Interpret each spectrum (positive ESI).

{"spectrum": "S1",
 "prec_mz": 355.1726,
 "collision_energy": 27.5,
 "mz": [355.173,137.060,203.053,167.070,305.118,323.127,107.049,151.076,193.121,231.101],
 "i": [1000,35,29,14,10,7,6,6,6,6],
 "annotation": ["C16H28NaO7+ (precursor)","C8H9O2+","C6H12NaO6+ (loss of C10H16O)","C9H11O3+ (loss of C7H17NaO4)","","","C7H7O+","C9H11O2+","C10H18NaO2+ (loss of C6H10O5)","C14H15O3+ (loss of C2H13NaO4)"]}
Result: Tentative composition C16H28NaO7+.
Candidates for C16H28O7 [M+Na]+, with the chance of each: C=CC(C)(O)CC=CC(C)(C)OC1OC(CO)C(O)C(O)C1O, p=12%; CC(C)C1(OC2OC(CO)C(O)C(O)C2O)CC=C(CO)CC1, p=6%; 6Z-8-Hydroxygeraniol 8-O-glucoside, CC(=CCCC(C)=CCOC1OC(CO)C(O)C(O)C1O)CO, p=5%; other, p=77%

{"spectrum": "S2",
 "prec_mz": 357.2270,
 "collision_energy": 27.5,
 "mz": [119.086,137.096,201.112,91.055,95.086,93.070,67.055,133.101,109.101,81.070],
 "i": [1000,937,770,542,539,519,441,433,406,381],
 "annotation": ["C9H11+","C9H13O+","C10H17O4+ (loss of C9H16O2)","C7H7+","C7H11+","C7H9+","C5H7+","C10H13+","C8H13+","C6H9+"]}
Result: Tentative composition C19H33O6+.

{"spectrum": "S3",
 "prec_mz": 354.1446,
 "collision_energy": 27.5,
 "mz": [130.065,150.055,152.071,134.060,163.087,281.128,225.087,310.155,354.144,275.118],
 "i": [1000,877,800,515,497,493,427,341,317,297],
 "annotation": ["C9H8N+","C8H8NO2+","C8H10NO2+","C8H8NO+","C9H11N2O+ (loss of C10H9NO3)","C17H17N2O2+ (loss of C2H3NO2)","C10H13N2O4+ (loss of C9H7N)","C18H20N3O2+ (loss of CO2)","C19H20N3O4+ (precursor)","C18H15N2O+ (loss of CH5NO3)"]}
Result: Likely formula C19H19N3O4 ([M+H]+, ion C19H20N3O4+).
Candidates for C19H19N3O4 [M+H]+, with the chance of each: Cc1ncc(CO)c(C2NC(C(=O)O)Cc3c2[nH]c2ccccc32)c1O, p=46%; Cc1ncc(CO)c(C=NC(Cc2c[nH]c3ccccc23)C(=O)O)c1O, p=9%; O=C(O)C1=CC(=CC=NC(Cc2c[nH]c3ccccc23)C(=O)O)CCN1, p=3%; other, p=42%

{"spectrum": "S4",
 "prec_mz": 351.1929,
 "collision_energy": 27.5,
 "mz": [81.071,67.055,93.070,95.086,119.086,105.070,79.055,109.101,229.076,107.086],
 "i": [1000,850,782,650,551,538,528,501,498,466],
 "annotation": ["C6H9+","C5H7+","C7H9+","C7H11+","C9H11+","C8H9+","C6H7+","C8H13+","C16H9N2+ (loss of C3H14N4O)","C8H11+"]}
Result: Tentative composition C19H23N6O+. This spectrum alone may not be enough to confirm it.

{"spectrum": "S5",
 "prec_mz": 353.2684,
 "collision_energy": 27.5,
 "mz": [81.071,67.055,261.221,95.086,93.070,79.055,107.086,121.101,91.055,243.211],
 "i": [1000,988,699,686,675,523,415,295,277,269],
 "annotation": ["C6H9+","C5H7+","C18H29O+ (loss of C3H8O3)","C7H11+","C7H9+","C6H7+","C8H11+","C9H13+","C7H7+","C18H27+ (loss of C3H10O4)"]}
Result: A weak lead: MG 18:3, C21H36O4, [M+H]+.

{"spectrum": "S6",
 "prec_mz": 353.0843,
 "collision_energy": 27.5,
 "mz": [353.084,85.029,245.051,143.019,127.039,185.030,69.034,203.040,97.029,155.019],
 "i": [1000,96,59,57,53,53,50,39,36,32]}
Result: Fragments with one fitting formula: 127.039 C6H7O3+, 97.029 C5H5O2+, 85.029 C4H5O2+.

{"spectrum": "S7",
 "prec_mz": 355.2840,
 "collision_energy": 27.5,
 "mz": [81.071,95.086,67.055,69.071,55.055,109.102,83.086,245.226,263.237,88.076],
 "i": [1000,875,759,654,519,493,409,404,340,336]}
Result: Fragments with one fitting formula: 109.102 C8H13+, 95.086 C7H11+, 88.076 C4H10NO+, 83.086 C6H11+, 81.071 C6H9+.

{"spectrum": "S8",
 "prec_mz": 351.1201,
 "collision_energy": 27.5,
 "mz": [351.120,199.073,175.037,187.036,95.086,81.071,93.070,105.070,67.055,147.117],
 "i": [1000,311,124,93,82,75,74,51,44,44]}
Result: Ranked ion formulas (unconfirmed): C14H24O8P+ 0.55; C19H20NaO5+ 0.22. If right, neutral C14H23O8P, [M+H]+. If C14H24O8P+: fragment formulas: 199.073 C6H16O5P+, 187.036 C4H12O6P+, 175.037 C3H12O6P+, 147.117 C11H15+, 105.070 C8H9+, 95.086 C7H11+, 93.070 C7H9+, 81.071 C6H9+, 67.055 C5H7+.

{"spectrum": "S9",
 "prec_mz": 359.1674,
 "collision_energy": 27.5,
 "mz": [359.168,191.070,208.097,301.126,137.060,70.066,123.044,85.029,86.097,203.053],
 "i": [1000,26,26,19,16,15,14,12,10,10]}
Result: Fragments with one fitting formula: 123.044 C7H7O2+, 86.097 C5H12N+, 85.029 C4H5O2+, 70.066 C4H8N+. Possible markers: 86.097 (leucine or isoleucine immonium), 70.066 (proline immonium).

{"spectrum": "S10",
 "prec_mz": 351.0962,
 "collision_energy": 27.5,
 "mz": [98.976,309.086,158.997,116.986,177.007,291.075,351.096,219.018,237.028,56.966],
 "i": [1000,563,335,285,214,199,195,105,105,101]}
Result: Probably not a sample metabolite as such: calcium adduct ion, CaC12H23O9+.

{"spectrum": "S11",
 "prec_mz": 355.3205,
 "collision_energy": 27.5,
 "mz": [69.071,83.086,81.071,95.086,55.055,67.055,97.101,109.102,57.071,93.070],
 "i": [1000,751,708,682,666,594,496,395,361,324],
 "annotation": ["C5H9+","C6H11+","C6H9+","C7H11+","C4H7+","C5H7+","C7H13+","C8H13+","C4H9+","C7H9+"]}
Result: Likely formula C22H42O3 ([M+H]+, ion C22H43O3+).

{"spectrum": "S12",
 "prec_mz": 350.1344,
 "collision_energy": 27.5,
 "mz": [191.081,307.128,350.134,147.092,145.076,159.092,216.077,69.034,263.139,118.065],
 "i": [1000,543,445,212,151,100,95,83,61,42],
 "annotation": ["C10H11N2O2+ (loss of C6H9NO4)","C15H19N2O5+ (loss of HNCO)","C16H20N3O6+ (precursor)","C9H11N2+","C9H9N2+","C10H11N2+ (loss of C6H9NO6)","C11H10N3O2+ (loss of C5H10O4)","C4H5O+","C14H19N2O3+ (loss of C2HNO3)","C8H8N+"]}
Result: Likely formula C16H19N3O6 ([M+H]+, ion C16H20N3O6+).

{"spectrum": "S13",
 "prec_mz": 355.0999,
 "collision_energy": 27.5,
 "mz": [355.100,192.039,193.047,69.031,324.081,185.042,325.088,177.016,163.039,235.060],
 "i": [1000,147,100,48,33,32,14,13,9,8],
 "annotation": ["C14H20NaO9+ (precursor)","C8H9NaO4+•","C8H10NaO4+ (loss of C6H10O5)","C2H6NaO+","C13H17NaO8+•","C6H10NaO5+ (loss of C8H10O4)","","C7H6NaO4+ (loss of C7H14O5)","C9H7O3+ (loss of C5H13NaO6)","C12H11O5+ (loss of C2H9NaO4)"]}
Result: [M+Na]+ of C14H20O9; a weak lead is Leonuriside A, COc1cc(O)cc(OC)c1OC1OC(CO)C(O)C(O)C1O or something close to it. Class: Organooxygen compounds.
Candidates for C14H20O9 [M+Na]+, with the chance of each: Leonuriside A, COc1cc(O)cc(OC)c1OC1OC(CO)C(O)C(O)C1O, p=32%; Koaburaside, COc1cc(OC2OC(CO)C(O)C(O)C2O)cc(OC)c1O, p=16%; other, p=52%

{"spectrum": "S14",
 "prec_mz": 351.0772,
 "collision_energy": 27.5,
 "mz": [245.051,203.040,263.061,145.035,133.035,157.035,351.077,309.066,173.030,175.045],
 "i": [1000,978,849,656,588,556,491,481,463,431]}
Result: Neutral losses: C2H2O to 309.066, C6H8O6 to 175.045.

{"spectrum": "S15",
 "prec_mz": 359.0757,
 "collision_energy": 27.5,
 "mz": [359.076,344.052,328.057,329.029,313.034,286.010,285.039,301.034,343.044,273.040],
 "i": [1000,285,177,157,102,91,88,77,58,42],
 "annotation": ["C18H15O8+ (precursor)","C17H12O8+•","C17H12O7+•","C16H9O8+ (loss of C2H6)","C16H9O7+ (loss of C2H6O)","","C15H9O6+ (loss of C3H6O2)","C15H9O7+ (loss of C3H6O)","","C14H9O6+ (loss of C4H6O2)"]}
Result: [M+H]+ of C18H14O8; a weak lead is COc1cc2c(=O)oc3c(OC)c(OC)cc4c(=O)oc(c1OC)c2c34 or something close to it.
Candidates for C18H14O8 [M+H]+, with the chance of each: COc1cc2c(=O)oc3c(OC)c(OC)cc4c(=O)oc(c1OC)c2c34, p=14%; other, p=86%

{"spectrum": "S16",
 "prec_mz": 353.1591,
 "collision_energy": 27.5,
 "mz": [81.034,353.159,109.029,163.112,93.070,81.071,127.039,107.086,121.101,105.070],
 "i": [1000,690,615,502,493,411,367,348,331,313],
 "annotation": ["C5H5O+","C18H25O7+ (precursor)","C6H5O2+","C11H15O+ (loss of C7H10O6)","C7H9+","C6H9+","C6H7O3+","C8H11+","C9H13+","C8H9+"]}
Result: Likely formula C18H24O7 ([M+H]+, ion C18H25O7+).

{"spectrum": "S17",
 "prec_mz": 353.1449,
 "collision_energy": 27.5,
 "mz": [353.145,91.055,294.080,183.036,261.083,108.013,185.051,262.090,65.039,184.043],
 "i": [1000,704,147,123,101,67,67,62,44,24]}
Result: Benzyltriphenylphosphonium, c1ccc(C[P+](c2ccccc2)(c2ccccc2)c2ccccc2)cc1; C25H22P, [M]+. No standard was run.

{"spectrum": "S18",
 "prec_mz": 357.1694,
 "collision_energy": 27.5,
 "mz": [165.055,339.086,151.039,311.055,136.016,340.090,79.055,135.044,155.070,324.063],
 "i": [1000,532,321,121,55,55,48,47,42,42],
 "annotation": ["C9H9O3+ (loss of C12H16O2)","","C8H7O3+","","","","C6H7+","C8H7O2+","C8H11O3+",""]}
Result: Likely formula C21H24O5 ([M+H]+, ion C21H25O5+).

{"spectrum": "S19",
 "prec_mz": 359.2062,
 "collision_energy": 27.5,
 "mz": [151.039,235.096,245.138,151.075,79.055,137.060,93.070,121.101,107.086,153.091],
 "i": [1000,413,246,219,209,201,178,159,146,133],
 "annotation": ["C8H7O3+","","C12H21O5+ (loss of C6H10O2)","C9H11O2+","C6H7+","C8H9O2+","C7H9+","C9H13+","C8H11+","C9H13O2+"]}
Result: Tentative composition C18H31O7+.

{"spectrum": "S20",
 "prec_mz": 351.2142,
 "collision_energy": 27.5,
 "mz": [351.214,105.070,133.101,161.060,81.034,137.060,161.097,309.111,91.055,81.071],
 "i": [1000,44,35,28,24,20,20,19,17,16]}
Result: Ranked ion formulas (unconfirmed): C18H32NaO5+ 0.14. Fragments with one fitting formula: 133.101 C10H13+, 105.070 C8H9+, 91.055 C7H7+, 81.071 C6H9+. Possible markers: 91.055 (benzyl or tropylium).

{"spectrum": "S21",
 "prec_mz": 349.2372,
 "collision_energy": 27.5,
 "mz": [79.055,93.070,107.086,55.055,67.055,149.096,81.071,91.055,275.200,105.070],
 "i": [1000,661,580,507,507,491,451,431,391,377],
 "annotation": ["C6H7+","C7H9+","C8H11+","C4H7+","C5H7+","C10H13O+","C6H9+","C7H7+","C18H27O2+ (loss of C3H6O2)","C8H9+"]}
Result: A weak lead: MG 18:4;O, C21H34O5, [M+H-H2O]+.

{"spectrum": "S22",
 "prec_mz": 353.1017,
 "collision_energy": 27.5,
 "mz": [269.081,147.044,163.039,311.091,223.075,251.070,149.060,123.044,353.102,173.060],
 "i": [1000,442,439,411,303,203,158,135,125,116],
 "annotation": ["C16H13O4+ (loss of C4H4O2)","C9H7O2+","C9H7O3+ (loss of C11H10O3)","C18H15O5+ (loss of C2H2O)","C15H11O2+ (loss of C5H6O4)","C16H11O3+ (loss of C4H6O3)","C9H9O2+","C7H7O2+","C20H17O6+ (precursor)","C11H9O2+ (loss of C9H8O4)"]}
Result: Likely formula C20H16O6 ([M+H]+, ion C20H17O6+).

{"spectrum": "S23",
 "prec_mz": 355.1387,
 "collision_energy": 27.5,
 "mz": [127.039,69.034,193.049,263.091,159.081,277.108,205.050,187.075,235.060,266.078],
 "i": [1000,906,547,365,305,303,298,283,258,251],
 "annotation": ["C6H7O3+","C4H5O+","C10H9O4+ (loss of C7H14O4)","C14H15O5+ (loss of C3H8O3)","C11H11O+ (loss of C6H12O7)","C15H17O5+ (loss of C2H6O3)","C11H9O4+ (loss of C6H14O4)","C12H11O2+ (loss of C5H12O6)","C12H11O5+ (loss of C5H12O3)","C13H14O6+•"]}
Result: Likely formula C17H22O8 ([M+H]+, ion C17H23O8+).

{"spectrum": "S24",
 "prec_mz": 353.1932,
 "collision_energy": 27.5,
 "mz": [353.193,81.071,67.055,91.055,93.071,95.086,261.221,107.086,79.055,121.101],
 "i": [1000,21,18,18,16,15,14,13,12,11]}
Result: Fragments with one fitting formula: 121.101 C9H13+, 107.086 C8H11+, 95.086 C7H11+, 93.071 C7H9+, 91.055 C7H7+, 81.071 C6H9+, 79.055 C6H7+. Possible markers: 91.055 (benzyl or tropylium).

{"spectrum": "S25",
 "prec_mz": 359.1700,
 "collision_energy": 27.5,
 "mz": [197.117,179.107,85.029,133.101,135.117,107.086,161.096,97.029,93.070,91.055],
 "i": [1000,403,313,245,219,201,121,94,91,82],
 "annotation": ["C11H17O3+ (loss of C6H10O5)","C11H15O2+ (loss of C6H12O6)","C4H5O2+","C10H13+","C10H15+","C8H11+","C11H13O+ (loss of C6H14O7)","C5H5O2+","C7H9+","C7H7+"]}
Result: [M+H]+ of C17H26O8; a weak lead is CC1(C)CC(OC2OC(CO)C(O)C(O)C2O)CC2(C)OC(=O)C=C12 or something close to it. Class: Organooxygen compounds.
Candidates for C17H26O8 [M+H]+, with the chance of each: CC1(C)CC(OC2OC(CO)C(O)C(O)C2O)CC2(C)OC(=O)C=C12, p=59%; other, p=41%

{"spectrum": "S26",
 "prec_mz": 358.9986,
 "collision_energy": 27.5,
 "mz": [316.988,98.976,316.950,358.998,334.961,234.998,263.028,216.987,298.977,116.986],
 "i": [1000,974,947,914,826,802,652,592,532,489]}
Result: Reads as inorganic or metal-containing ion.

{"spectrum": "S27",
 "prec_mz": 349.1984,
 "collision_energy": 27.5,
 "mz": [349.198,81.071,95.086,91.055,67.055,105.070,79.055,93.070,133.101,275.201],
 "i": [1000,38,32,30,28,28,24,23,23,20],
 "annotation": ["C18H30NaO5+ (precursor)","C6H9+","C7H11+","C7H7+","C5H7+","C8H9+","C6H7+","C7H9+","C10H13+","C18H27O2+ (loss of H3NaO3)"]}
Result: Likely formula C18H30O5 ([M+Na]+, ion C18H30NaO5+).

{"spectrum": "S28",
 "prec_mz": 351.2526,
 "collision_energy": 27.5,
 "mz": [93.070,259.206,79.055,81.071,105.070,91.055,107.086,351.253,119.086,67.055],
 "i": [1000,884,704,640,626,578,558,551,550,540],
 "annotation": ["C7H9+","C18H27O+ (loss of C3H8O3)","C6H7+","C6H9+","C8H9+","C7H7+","C8H11+","C21H35O4+ (precursor)","C9H11+","C5H7+"]}
Result: Likely formula C21H34O4 ([M+H]+, ion C21H35O4+).

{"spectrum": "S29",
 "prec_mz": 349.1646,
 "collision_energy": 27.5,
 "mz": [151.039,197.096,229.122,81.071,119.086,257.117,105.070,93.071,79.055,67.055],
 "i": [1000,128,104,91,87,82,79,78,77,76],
 "annotation": ["C8H7O3+ (loss of C11H18O3)","C14H13O+ (loss of C5H12O5)","C15H17O2+ (loss of C4H8O4)","C6H9+","C9H11+","C16H17O3+ (loss of C3H8O3)","C8H9+","C7H9+","C6H7+","C5H7+"]}
Result: Likely formula C19H24O6 ([M+H]+, ion C19H25O6+).

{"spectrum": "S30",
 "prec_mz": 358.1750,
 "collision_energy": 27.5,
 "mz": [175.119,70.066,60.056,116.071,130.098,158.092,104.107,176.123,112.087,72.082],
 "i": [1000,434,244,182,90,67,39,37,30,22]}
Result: Fragments with one fitting formula: 158.092 C6H12N3O2+, 130.098 C5H12N3O+, 116.071 C5H10NO2+.

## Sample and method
Source given for the study: Callistemon rigidus
Mass spectrometer: Q Exactive
Study: Reference metabolome of Callistemon rigidus, several tissues, redundant spectra removed
